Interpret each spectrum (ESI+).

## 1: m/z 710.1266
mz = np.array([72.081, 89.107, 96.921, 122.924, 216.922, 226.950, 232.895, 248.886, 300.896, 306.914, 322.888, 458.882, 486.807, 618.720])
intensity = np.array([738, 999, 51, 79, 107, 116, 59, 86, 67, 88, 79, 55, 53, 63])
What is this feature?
Small ions: 89.107 C4H13N2+, 72.081 C4H10N+. tR 12 s.

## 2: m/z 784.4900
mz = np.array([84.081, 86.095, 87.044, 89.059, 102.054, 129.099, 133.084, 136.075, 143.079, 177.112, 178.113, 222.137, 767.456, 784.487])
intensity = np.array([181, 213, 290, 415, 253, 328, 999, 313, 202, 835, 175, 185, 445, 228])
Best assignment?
Composition C34H74NO18+; not identified further. This scan alone may not settle the call. tR 225 s.

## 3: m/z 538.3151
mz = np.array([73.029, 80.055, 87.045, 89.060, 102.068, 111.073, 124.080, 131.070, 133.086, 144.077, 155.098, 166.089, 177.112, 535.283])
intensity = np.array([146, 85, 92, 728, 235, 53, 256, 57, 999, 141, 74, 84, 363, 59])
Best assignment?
Small ions: 144.077 C5H10N3O2+, 131.070 C6H11O3+, 89.060 C4H9O2+, 73.029 C3H5O2+. Commonly read as 89.060 (polyethylene glycol unit), though other structures fit. tR 242 s.

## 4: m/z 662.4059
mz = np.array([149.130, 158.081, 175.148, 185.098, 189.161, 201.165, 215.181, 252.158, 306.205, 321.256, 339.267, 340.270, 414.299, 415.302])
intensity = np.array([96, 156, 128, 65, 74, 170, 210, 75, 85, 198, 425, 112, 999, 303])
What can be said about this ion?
Small ions: 158.081 C7H12NO3+. tR 448 s.

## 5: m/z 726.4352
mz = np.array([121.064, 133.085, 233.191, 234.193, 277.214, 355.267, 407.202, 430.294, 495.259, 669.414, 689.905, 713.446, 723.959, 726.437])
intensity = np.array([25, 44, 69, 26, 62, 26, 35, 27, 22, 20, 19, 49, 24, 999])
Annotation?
Small ions: 121.064 C8H9O+. tR 532 s.

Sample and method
Sample origin: Homo sapiens
Acquired on: maXis
Study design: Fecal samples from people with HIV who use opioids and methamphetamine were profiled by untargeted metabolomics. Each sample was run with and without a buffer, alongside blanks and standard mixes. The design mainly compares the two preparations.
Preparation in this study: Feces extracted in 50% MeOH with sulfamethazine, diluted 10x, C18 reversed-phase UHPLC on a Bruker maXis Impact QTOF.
Run details: treatment: with buffer; material: feces; extract: 50% methanol; clinical group: HIV infection with opioid and methamphetamine addiction; method: C18 RP-UHPLC, Bruker maXis Impact
Project: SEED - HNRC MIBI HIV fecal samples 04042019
